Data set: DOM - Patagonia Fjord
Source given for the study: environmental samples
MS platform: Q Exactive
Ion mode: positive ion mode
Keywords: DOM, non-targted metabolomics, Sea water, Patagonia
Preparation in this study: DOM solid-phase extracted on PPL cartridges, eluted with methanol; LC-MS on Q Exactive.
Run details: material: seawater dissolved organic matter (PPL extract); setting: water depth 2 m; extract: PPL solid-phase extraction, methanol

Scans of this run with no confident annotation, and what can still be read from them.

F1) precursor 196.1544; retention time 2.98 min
Dominant (70-100%)	117.091 [C6H13O2+ (piece *CCOCCOCC)]	89.060 [C4H9O2+]
Major (30-70%)	179.128 [C8H19O4+]	133.086 [C6H13O3+]
Trace (0-10%)	91.075 [C4H11O2+]
-> Likely 2-[2-(2-Ethoxyethoxy)ethoxy]ethanol, CCOCCOCCOCCO (C8H18O4, [M+NH4]+).
Chance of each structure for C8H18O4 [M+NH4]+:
- 2-[2-(2-Ethoxyethoxy)ethoxy]ethanol, CCOCCOCCOCCO, p=0.74
- something else, p=0.26

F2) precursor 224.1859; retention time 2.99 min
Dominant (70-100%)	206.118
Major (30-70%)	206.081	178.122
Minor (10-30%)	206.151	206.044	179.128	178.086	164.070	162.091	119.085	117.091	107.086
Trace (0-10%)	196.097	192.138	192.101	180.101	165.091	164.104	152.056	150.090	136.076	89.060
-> Ion formula probably C10H26NO4+. This spectrum alone may not be enough to confirm it.

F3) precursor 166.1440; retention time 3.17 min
Dominant (70-100%)	149.117 [C7H17O3+]	117.091 [C6H13O2+]
Major (30-70%)	138.055	131.107 [C7H15O2+]
Minor (10-30%)	148.112	105.033
Trace (0-10%)	138.100	124.084	120.089	112.046	110.060	99.080 [C6H11O+]
-> Ion formula probably C7H20NO3+. This scan alone may not settle the call.

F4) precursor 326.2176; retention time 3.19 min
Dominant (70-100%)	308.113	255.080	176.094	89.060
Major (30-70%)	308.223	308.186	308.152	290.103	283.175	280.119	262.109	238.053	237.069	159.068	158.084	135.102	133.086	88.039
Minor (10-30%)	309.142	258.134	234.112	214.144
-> Ion formula probably C14H32NO7+. This ion alone may not settle the call.

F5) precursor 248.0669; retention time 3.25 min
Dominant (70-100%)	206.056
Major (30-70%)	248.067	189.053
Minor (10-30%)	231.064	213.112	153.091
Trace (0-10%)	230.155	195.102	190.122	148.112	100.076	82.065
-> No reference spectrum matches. Formula candidates: C11H10N3O4+ (score 0.94, explains 47%). If right, neutral C11H9N3O4, [M+H]+. Losses from the precursor: C2H2O to 206.056. Small ions: 100.076 C5H10NO+, 82.065 C5H8N+.

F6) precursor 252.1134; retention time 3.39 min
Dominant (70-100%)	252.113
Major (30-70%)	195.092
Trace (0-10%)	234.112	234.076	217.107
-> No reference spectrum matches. Formula candidates: C15H14N3O+ (score 0.59, explains 39%). If right, neutral C15H13N3O, [M+H]+.

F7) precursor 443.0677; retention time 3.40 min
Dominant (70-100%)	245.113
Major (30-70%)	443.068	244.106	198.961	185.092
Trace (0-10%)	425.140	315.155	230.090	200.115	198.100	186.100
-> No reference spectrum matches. Formula candidates: C18H20ClN2O7S+ (score 0.15, explains 77%).

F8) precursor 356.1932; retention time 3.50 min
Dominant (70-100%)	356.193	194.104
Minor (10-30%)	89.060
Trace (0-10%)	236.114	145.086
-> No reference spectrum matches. No formula scored well. Small ions: 145.086 C7H13O3+, 89.060 C4H9O2+.

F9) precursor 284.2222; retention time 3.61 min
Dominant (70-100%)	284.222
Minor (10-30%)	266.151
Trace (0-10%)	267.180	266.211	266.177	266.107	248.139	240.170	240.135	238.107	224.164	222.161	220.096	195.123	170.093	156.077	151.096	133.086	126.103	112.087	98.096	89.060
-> Ion formula probably C16H30NO3+. This spectrum alone may not be enough to confirm it.

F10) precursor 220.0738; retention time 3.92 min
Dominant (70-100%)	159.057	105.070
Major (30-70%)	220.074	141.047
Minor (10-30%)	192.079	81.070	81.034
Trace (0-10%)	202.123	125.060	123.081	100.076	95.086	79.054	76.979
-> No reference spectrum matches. Formula candidates: C8H15NO4P+ (score 0.27, explains 88%). Losses from the precursor: CO to 192.079. Small ions: 125.060 C7H9O2+, 105.070 C8H9+, 95.086 C7H11+, 81.070 C6H9+, 81.034 C5H5O+, 79.054 C6H7+.

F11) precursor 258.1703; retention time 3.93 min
Dominant (70-100%)	153.091 [C9H13O2+]
Major (30-70%)	241.107	195.102 [C11H15O3+]	107.086 [C8H11+]
Minor (10-30%)	223.097	205.086	177.091 [C11H13O2+]	135.080 [C9H11O+]	125.096 [C8H13O+]	111.044 [C6H7O2+]	109.065 [C7H9O+]	97.028 [C5H5O2+]
Trace (0-10%)	208.097	181.086 [C10H13O3+]	168.066	159.081 [C11H11O+]	150.055	149.096 [C10H13O+]	109.101 [C8H13+]	101.060 [C5H9O2+]	95.049 [C6H7O+]	85.029 [C4H5O2+]
-> Ion C13H24NO4+, likely [M+NH4]+ of C13H20O4; structure open.

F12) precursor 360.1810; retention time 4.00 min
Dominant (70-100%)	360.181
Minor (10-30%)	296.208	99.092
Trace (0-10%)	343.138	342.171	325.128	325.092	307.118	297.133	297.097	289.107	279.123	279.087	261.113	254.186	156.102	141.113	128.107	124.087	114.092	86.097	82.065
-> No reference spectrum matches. No formula scored well. Losses from the precursor: H2O to 342.171. Small ions: 156.102 C8H14NO2+, 141.113 C6H13N4+, 128.107 C7H14NO+, 124.087 C6H10N3+, 114.092 C6H12NO+, 99.092 C5H11N2+, 86.097 C5H12N+, 82.065 C5H8N+.

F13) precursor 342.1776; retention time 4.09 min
Dominant (70-100%)	342.176 [C14H24N5O5+ precursor]	250.130 [C11H16N5O2+]
Major (30-70%)	324.168 [C14H22N5O4+]	208.119 [C9H14N5O+]
Minor (10-30%)	310.151 [C13H20N5O4+]	87.044 [C4H7O2+]
Trace (0-10%)	325.128	307.118	297.112	265.086	89.060 [C4H9O2+]
-> Ion formula probably C14H24N5O5+.

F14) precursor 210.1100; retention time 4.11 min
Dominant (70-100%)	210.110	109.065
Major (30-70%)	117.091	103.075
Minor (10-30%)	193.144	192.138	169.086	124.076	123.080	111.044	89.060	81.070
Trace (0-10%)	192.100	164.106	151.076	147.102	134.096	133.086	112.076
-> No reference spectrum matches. Formula candidates: C9H17NNaO3+ (score 0.11, explains 87%). Small ions: 133.086 C6H13O3+, 117.091 C6H13O2+, 103.075 C5H11O2+, 89.060 C4H9O2+, 81.070 C6H9+.

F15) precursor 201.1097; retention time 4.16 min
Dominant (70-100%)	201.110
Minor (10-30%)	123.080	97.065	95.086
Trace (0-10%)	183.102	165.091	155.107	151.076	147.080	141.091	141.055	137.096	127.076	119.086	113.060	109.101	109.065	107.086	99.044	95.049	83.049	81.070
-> Ion formula probably C6H13N6O2+. This spectrum alone may not be enough to confirm it.

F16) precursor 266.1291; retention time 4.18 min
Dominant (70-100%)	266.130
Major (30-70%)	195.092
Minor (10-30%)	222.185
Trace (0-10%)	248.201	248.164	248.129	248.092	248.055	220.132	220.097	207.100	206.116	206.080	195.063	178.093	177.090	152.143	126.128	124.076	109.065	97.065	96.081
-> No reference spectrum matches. No formula scored well. Small ions: 152.143 C10H18N+, 97.065 C6H9O+, 96.081 C6H10N+.

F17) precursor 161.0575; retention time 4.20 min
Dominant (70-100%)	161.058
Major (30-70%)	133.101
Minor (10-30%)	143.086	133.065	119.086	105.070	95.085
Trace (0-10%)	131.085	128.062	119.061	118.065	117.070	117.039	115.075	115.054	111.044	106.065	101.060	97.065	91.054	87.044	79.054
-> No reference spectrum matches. No formula scored well. Small ions: 119.061 C7H7N2+, 111.044 C6H7O2+, 105.070 C8H9+, 97.065 C6H9O+, 91.054 C7H7+, 87.044 C4H7O2+, 79.054 C6H7+.

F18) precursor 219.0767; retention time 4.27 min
Dominant (70-100%)	219.077 [C11H11N2O3+ precursor]
Major (30-70%)	151.075 [C9H11O2+]	147.055 [C8H7N2O+]
Minor (10-30%)	123.080
Trace (0-10%)	183.102	163.087 [C9H11N2O+]	133.065 [C9H9O+]	111.044 [C6H7O2+]	105.070 [C8H9+]	95.086	87.044 [C4H7O2+]
-> [M+H]+ of C11H10N2O3; a weak lead is O=C(O)CCn1cnc2ccccc2c1=O or something close to it.
Chance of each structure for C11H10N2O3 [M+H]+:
- O=C(O)CCn1cnc2ccccc2c1=O, p=0.12
- something else, p=0.88

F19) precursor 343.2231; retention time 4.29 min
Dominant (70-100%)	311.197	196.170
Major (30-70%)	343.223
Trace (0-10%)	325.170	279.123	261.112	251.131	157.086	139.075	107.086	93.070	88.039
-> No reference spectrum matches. Formula candidates: C17H31N2O5+ (score 0.42, explains 75%). Losses from the precursor: CH4O to 311.197. Small ions: 157.086 C8H13O3+, 139.075 C8H11O2+, 107.086 C8H11+, 93.070 C7H9+, 88.039 C3H6NO2+.

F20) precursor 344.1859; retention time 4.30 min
Dominant (70-100%)	344.186 [C20H26NO4+ precursor]
Major (30-70%)	148.112 [C10H14N+]
Trace (0-10%)	327.144	312.200	309.133	309.097	291.123	263.128 [C15H19O4+]	263.093	245.117 [C15H17O3+]	199.180	197.173	196.170 [C12H22NO+]	86.097 [C5H12N+]
-> Ion formula probably C20H26NO4+.

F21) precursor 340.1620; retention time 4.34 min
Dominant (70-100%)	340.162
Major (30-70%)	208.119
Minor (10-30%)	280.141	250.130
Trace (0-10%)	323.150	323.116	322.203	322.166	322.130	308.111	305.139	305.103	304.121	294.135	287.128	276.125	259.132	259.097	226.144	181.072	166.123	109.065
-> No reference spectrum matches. No formula scored well. Losses from the precursor: C2H4O2 to 280.141, C5H8O4 to 208.119. Small ions: 166.123 C10H16NO+, 109.065 C7H9O+.

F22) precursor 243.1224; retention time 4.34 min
Dominant (70-100%)	243.121 [C12H19O5+ precursor]	121.101
Major (30-70%)	165.091 [C10H13O2+]	123.080	95.086 [C7H11+]
Minor (10-30%)	183.102 [C10H15O3+]	167.070 [C9H11O3+]	155.107 [C9H15O2+]	137.096 [C9H13O+]	97.065 [C6H9O+]
Trace (0-10%)	225.113 [C12H17O4+]	213.066	207.102 [C12H15O3+]	179.107 [C11H15O2+]	147.081 [C10H11O+]	119.086 [C9H11+]	113.060 [C6H9O2+]	111.081 [C7H11O+]	109.065 [C7H9O+]	105.070 [C8H9+]	95.049 [C6H7O+]	93.070 [C7H9+]
-> Ion C12H19O5+, likely [M+H]+ of C12H18O5; structure open.
